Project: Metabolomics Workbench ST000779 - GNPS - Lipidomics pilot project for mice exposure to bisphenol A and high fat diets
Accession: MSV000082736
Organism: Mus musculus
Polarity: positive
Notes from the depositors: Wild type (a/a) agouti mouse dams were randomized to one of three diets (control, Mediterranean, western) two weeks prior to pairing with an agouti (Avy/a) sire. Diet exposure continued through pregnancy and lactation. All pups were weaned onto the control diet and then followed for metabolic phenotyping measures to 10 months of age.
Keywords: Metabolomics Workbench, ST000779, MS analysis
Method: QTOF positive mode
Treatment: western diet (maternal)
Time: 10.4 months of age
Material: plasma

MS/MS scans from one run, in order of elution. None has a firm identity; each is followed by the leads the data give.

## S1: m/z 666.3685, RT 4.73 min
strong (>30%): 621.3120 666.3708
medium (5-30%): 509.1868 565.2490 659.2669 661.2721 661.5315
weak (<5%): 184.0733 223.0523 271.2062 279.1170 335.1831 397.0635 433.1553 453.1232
Losses from the precursor: C2H7N to 621.3120. Candidate ion formulas, none certain: C31H56NO14+ (score 0.13, explains 65%). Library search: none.

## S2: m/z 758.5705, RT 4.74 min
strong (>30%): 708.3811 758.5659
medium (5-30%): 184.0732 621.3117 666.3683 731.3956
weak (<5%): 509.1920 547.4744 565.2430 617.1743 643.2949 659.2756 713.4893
Ion formula C42H81NO8P+; adduct and structure open. Much of the strong signal is not assigned to this ion.

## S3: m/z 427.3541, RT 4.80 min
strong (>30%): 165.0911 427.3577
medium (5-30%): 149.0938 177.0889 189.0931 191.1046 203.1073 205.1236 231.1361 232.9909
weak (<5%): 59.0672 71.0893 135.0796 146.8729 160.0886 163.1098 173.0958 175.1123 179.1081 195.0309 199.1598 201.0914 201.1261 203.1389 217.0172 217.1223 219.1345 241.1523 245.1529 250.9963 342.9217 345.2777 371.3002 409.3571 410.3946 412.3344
Candidate ion formulas, none certain: C24H47N2O4+ (score 0.43, explains 60%). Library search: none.

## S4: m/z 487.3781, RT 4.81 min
strong (>30%): 427.3595 [C29H47O2+] 445.0237 445.3701 [C29H49O3+] 487.3801 [C31H51O4+ (precursor)]
medium (5-30%): 151.0754 [C9H11O2+] 165.0912 [C10H13O2+] 177.0915 [C11H13O2+] 189.0910 [C12H13O2+] 191.1073 [C12H15O2+] 203.1071 [C13H15O2+] 205.1229 [C13H17O2+] 217.1225 [C14H17O2+] 231.1382 [C15H19O2+] 250.9925 269.0060 427.0114
weak (<5%): 146.8732 149.0958 161.0989 163.0760 175.0747 [C11H11O2+] 175.1100 188.0829 202.0973 219.1400 232.9837 245.1543 [C16H21O2+] 259.1692 263.1279 324.9074 342.9176 360.9318 371.3015 399.3287 399.3669 409.3462
Best ion formula, uncertain: C31H51O4+. Likely class: Prenol lipids. Estimated probability 0.88.

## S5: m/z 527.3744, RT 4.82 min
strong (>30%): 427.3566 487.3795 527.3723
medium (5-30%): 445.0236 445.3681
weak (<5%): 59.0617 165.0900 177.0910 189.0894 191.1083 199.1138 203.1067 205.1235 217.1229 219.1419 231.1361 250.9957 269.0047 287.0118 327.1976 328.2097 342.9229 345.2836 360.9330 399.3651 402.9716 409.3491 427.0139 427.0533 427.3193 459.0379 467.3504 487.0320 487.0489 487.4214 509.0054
Candidate ion formulas, none certain: C33H51O5+ (score 0.52, explains 62%). Assuming C33H51O5+: main product ions: 467.3504 C31H47O3+, 445.3681 C29H49O3+, 427.3566 C29H47O2+, 409.3491 C29H45O+, 399.3651 C28H47O+, 327.1976 C21H27O3+, 217.1229 C14H17O2+, 205.1235 C13H17O2+, 203.1067 C13H15O2+, 191.1083 C12H15O2+. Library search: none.

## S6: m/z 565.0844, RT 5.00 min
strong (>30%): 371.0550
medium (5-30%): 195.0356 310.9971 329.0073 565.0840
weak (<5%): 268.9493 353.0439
Candidate ion formulas, none certain: C16H27N2O16P2+ (score 0.16, explains 100%). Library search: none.

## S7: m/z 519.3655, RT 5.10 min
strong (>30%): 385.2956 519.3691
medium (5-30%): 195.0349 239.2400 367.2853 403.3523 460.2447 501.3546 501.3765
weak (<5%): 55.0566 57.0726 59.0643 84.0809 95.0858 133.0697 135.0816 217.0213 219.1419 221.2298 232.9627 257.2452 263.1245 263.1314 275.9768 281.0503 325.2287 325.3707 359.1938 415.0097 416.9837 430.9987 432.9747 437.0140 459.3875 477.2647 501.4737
Losses from the precursor: H2O to 501.3546. Small ions: 135.0816 C9H11O+. No confident formula. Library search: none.

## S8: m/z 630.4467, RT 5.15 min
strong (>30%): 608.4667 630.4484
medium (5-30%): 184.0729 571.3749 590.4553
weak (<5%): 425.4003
Best ion formula, uncertain: C32H66NNaO7P+.

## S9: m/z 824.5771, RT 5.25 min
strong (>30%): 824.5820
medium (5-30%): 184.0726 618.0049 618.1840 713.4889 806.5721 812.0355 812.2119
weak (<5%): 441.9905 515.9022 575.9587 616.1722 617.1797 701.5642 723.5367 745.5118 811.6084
Best ion formula, uncertain: C46H83NO9P+. This scan alone may not settle the call.

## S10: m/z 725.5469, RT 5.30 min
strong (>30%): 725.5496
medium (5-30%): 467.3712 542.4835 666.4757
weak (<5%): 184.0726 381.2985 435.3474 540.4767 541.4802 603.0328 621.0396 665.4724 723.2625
Tentatively the lipid SM 34:2;O2 (C39H77N2O6P, [M+Na]+). The selected precursor is its M+2 isotope peak. Estimated probability 0.51.

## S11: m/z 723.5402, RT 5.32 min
strong (>30%): 723.5435 [C39H77N2NaO6P+ (precursor)]
medium (5-30%): 540.4756 664.4694 [C36H68NNaO6P+]
weak (<5%): 500.4822 721.2556
Tentatively the lipid SM 34:2;O2 (C39H77N2O6P, [M+Na]+). Estimated probability 0.55.

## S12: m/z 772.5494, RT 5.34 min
strong (>30%): 772.5508 [C42H79NO9P+ (precursor)]
medium (5-30%): 184.0733 [C5H15NO4P+] 540.4766 664.4703 723.5435
weak (<5%): 754.5402 770.1078
Best ion formula, uncertain: C42H79NO9P+. Estimated probability 0.64.

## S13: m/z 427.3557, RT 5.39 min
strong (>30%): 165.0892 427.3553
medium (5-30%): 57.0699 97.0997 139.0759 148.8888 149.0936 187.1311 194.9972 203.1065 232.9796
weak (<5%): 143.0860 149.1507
Best ion formula, uncertain: C29H47O2+. This spectrum alone may not be enough to confirm it.

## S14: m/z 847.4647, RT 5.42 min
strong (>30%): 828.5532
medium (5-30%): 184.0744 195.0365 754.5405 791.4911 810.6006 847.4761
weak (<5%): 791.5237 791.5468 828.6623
Best ion formula, uncertain: C46H74KNaO8P+. This ion alone may not settle the call. Much of the strong signal is not assigned to this ion.

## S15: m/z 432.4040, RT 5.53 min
strong (>30%): 397.3685 [C25H49O3+] 415.3784 [C25H51O4+]
medium (5-30%): 238.0872 323.3324 [C22H43O+] 432.4004
weak (<5%): 57.0738 71.0866 195.0366 196.0390 237.0838 305.3213 341.3424 [C22H45O2+] 415.2123
Tentatively the lipid MG 22:0 (C25H50O4, [M+NH4]+). Estimated probability 0.66.

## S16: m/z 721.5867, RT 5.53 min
strong (>30%): 184.0734 [C5H15NO4P+] 397.3685 [C25H49O3+] 721.5825 [C39H82N2O7P+ (precursor)]
medium (5-30%): 415.3781 [C25H51O4+]
weak (<5%): 185.0765 186.0773 195.0354 196.0411 237.0841 238.0861 305.3241 323.3315 [C22H43O+] 341.3422 415.2069 432.3661 432.4007 546.1212 634.1791 719.3004
Tentatively the lipid SM 34:0;O3 (C39H81N2O7P, [M+H]+). This scan alone may not settle the call. Estimated probability 0.69.
